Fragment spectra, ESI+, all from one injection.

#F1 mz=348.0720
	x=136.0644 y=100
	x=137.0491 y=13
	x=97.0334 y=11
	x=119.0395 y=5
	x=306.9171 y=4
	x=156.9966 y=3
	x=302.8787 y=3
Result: Likely adenosine 5'-monophosphate, Nc1ncnc2c1ncn2C1OC(COP(=O)(O)O)C(O)C1O or a close isomer (C10H14N5O7P, [M+H]+). Estimated probability 0.84. It comes off at 27 s.
Structure candidates for C10H14N5O7P [M+H]+, most likely first: adenosine 5'-monophosphate, Nc1ncnc2c1ncn2C1OC(COP(=O)(O)O)C(O)C1O 0.26 | 2'-Adenylic acid, Nc1ncnc2c1ncn2C1OC(CO)C(O)C1OP(=O)(O)O 0.12 | Alpha-adenosine monophosphate, Nc1ncnc2ncn(C3OC(COP(=O)(O)O)C(O)C3O)c12 0.12 | N=c1ncn(C2OC(COP(=O)(O)O)C(O)C2O)c2nc[nH]c12 0.07 | 3'-AMP, Nc1ncnc2c1ncn2C1OC(CO)C(OP(=O)(O)O)C1O 0.03 | something else 0.40

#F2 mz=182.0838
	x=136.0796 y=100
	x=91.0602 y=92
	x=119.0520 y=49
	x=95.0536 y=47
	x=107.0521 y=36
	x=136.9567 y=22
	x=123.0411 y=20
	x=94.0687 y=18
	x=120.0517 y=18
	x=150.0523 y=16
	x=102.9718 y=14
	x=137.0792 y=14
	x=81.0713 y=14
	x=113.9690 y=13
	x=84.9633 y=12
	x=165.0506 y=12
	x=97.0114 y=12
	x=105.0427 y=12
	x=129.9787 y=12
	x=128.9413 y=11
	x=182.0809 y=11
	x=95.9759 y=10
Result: Tentative composition C6H16NO3S+. This scan alone may not settle the call. It comes off at 30 s.

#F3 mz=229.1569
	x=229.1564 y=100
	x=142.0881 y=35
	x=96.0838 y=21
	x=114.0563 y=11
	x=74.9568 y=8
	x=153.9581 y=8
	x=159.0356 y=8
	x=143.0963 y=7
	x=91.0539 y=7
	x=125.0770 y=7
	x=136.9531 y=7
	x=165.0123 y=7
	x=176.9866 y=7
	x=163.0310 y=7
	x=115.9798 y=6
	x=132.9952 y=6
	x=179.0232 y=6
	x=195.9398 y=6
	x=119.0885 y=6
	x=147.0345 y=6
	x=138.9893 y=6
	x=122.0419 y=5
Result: Composition C11H21N2O3+; not identified further. This scan alone may not settle the call. It comes off at 51 s.

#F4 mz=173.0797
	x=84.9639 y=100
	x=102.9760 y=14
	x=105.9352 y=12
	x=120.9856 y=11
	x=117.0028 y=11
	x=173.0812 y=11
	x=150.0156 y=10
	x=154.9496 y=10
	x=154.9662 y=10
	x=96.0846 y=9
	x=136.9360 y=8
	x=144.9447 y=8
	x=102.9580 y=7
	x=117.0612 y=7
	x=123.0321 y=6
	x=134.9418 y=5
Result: Tentative composition C8H13O4+. This scan alone may not settle the call. Some main peaks are unassigned, so the spectrum may be mixed. It comes off at 87 s.

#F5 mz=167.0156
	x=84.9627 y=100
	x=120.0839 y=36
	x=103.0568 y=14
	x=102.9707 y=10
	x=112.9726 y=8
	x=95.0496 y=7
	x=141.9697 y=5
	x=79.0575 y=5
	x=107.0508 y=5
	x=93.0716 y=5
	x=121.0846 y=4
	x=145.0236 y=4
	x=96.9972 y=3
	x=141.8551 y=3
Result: Likely inorganic or metal-containing ion. This scan alone may not settle the call. Estimated probability 0.64. It comes off at 70 s.

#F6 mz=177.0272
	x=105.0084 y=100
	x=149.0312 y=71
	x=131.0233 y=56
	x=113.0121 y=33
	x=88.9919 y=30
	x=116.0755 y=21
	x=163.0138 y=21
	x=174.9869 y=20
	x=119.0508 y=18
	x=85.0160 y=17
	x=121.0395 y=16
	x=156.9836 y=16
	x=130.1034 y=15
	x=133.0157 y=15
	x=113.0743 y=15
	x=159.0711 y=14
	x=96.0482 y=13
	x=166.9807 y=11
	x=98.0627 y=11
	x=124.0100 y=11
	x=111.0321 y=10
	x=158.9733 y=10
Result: Losses from the precursor: CO to 149.0312, CH2O2 + H2O to 113.0121. It comes off at 22 s.

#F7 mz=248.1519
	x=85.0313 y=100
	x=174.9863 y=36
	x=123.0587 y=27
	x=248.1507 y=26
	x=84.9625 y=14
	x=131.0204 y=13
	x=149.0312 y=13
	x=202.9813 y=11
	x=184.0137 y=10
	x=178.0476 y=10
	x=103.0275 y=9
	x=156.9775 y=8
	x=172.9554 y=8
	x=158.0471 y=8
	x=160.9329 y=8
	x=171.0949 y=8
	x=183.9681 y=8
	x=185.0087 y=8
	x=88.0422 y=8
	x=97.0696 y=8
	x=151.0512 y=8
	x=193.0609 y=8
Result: Tentative composition C11H22NO5+. This scan alone may not settle the call. Some main peaks are unassigned, so the spectrum may be mixed. It comes off at 23 s.

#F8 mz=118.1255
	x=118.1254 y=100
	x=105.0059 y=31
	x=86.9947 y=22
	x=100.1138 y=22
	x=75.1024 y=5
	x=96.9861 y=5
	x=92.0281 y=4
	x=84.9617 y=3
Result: Losses from the precursor: H2O to 100.1138. Small ions: 100.1138 C6H14N+. It comes off at 20 s.

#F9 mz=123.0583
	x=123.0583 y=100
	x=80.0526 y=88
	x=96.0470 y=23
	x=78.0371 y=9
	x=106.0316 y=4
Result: Losses from the precursor: HCN to 96.0470, HNCO to 80.0526, CH3NO to 78.0371. It comes off at 22 s.

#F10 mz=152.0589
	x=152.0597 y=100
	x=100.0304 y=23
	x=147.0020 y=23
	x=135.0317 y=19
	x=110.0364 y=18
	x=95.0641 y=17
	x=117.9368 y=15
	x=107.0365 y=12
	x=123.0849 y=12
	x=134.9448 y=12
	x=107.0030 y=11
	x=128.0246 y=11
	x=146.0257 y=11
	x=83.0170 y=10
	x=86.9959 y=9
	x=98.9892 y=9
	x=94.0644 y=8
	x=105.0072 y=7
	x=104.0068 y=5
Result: Losses from the precursor: NH3 to 135.0317, CH3NO to 107.0365. It comes off at 38 s.

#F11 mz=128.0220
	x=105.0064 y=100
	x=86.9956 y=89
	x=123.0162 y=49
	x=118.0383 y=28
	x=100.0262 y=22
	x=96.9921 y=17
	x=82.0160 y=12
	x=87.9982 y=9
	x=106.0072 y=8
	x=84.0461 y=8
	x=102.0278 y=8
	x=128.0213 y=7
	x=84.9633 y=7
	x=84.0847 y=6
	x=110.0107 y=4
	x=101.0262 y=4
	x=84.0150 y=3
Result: Losses from the precursor: CO to 100.0262, CH2O2 to 82.0160. It comes off at 20 s.

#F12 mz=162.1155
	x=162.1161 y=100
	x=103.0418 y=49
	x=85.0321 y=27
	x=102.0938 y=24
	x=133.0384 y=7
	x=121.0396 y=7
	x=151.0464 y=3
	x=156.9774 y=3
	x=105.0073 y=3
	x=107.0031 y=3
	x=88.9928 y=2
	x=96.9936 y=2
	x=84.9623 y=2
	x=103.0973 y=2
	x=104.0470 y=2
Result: Losses from the precursor: C3H9N to 103.0418, C2H4O2 to 102.0938. It comes off at 21 s.

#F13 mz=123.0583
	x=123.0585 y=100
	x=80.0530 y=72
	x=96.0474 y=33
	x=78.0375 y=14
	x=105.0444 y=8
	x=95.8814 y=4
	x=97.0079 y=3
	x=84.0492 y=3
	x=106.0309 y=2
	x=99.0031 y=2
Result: Losses from the precursor: HCN to 96.0474, HNCO to 80.0530, CH3NO to 78.0375. It comes off at 55 s.

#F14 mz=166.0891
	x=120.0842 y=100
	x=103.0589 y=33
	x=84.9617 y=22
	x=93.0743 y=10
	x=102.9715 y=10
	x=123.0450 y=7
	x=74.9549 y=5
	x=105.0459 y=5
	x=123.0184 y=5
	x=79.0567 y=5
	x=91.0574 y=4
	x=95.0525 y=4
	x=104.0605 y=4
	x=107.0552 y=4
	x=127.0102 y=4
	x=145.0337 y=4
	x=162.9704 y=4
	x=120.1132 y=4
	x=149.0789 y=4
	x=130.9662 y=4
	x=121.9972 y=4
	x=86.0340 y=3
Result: Formula candidates: C6H16NO2S+, score 0.12. Losses from the precursor: CH2O2 to 120.0842. It comes off at 32 s.

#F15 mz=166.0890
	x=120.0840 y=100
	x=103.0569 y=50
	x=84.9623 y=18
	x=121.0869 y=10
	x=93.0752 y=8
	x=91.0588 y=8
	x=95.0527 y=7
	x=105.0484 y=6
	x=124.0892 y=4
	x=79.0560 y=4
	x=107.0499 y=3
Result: Formula candidates: C6H16NO2S+, score 0.48. Losses from the precursor: CH2O2 to 120.0840. It comes off at 62 s.

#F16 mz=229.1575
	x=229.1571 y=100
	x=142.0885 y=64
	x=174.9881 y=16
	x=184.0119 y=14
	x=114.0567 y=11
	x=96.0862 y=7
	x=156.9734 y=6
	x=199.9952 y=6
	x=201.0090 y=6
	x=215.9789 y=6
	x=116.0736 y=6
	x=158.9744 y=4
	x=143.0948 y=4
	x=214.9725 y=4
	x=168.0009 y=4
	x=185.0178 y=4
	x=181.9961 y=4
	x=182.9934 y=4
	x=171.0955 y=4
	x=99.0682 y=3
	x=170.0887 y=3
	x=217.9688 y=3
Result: Tentative composition C11H21N2O3+. This scan alone may not settle the call. It comes off at 21 s.

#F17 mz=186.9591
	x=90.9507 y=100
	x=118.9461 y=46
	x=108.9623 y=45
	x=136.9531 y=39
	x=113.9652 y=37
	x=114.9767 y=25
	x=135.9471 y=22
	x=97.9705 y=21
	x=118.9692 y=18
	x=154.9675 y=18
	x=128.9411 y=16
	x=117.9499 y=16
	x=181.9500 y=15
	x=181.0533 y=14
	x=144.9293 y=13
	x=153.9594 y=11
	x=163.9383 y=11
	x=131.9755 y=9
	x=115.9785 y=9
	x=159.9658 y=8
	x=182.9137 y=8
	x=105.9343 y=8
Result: Likely inorganic or metal-containing ion. Estimated probability 0.80. It comes off at 12 s.

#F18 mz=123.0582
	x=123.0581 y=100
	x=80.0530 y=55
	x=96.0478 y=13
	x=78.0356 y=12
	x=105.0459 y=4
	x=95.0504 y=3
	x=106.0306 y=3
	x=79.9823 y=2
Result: Losses from the precursor: HCN to 96.0478, HNCO to 80.0530, CH3NO to 78.0356. It comes off at 75 s.

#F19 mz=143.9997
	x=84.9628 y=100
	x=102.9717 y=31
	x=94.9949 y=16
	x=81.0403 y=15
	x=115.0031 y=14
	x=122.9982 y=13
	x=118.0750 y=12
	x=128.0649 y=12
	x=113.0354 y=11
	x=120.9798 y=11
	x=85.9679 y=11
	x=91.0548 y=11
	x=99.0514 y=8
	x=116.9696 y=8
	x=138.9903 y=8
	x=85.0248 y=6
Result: Likely inorganic or metal-containing ion. This scan alone may not settle the call. Estimated probability 0.78. It comes off at 71 s.

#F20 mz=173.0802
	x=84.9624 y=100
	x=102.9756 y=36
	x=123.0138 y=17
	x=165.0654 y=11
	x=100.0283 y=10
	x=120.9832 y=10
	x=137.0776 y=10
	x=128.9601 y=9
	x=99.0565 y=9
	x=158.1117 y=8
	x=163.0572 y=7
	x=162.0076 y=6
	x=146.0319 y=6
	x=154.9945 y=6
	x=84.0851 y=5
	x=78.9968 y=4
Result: Likely inorganic or metal-containing ion. Estimated probability 0.80. It comes off at 36 s.

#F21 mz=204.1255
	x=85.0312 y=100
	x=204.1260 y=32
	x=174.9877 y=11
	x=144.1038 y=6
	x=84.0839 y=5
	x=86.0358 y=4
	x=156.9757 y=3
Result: Tentative composition C9H18NO4+. This scan alone may not settle the call. Some main peaks are unassigned, so the spectrum may be mixed. It comes off at 20 s.

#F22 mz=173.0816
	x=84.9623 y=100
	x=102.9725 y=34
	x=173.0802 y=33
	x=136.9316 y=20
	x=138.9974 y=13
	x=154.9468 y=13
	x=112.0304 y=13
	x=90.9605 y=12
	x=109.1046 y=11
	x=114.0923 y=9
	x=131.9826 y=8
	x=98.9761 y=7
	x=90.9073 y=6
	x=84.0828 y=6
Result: Likely inorganic or metal-containing ion. Estimated probability 0.80. It comes off at 73 s.

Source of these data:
Organism or sample type: Mus musculus
Mass spectrometer: maXis
Preparation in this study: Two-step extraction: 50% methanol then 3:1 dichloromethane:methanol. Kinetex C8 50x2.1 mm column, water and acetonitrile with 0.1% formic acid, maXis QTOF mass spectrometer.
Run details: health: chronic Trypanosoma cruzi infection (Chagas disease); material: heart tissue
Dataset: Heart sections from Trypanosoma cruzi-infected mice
